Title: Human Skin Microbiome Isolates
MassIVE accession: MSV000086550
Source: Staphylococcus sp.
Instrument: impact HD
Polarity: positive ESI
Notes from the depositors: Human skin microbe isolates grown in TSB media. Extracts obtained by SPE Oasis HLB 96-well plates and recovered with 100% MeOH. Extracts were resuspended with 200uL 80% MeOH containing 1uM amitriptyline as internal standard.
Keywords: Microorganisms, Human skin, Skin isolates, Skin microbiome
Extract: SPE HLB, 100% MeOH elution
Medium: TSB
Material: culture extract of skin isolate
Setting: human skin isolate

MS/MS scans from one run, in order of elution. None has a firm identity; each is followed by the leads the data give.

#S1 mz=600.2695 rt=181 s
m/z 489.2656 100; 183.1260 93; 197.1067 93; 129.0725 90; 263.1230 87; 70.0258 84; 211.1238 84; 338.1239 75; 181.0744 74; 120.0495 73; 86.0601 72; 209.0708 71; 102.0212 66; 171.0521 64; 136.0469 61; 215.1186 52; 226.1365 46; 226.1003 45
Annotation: Fragments with one fitting formula: 86.0601 C4H8NO+. Formula: undetermined. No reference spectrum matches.

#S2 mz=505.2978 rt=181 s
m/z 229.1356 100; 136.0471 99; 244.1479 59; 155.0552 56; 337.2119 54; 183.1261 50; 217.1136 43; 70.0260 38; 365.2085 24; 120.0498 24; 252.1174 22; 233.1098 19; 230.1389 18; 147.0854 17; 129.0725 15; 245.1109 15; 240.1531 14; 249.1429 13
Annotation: Formula: undetermined. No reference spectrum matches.

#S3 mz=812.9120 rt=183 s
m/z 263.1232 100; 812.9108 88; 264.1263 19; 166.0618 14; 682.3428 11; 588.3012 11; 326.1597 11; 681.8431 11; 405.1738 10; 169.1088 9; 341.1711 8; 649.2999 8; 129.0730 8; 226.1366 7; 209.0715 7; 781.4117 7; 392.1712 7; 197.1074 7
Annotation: Fragments with one fitting formula: 169.1088 C7H13N4O+. Formula: undetermined. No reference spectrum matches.
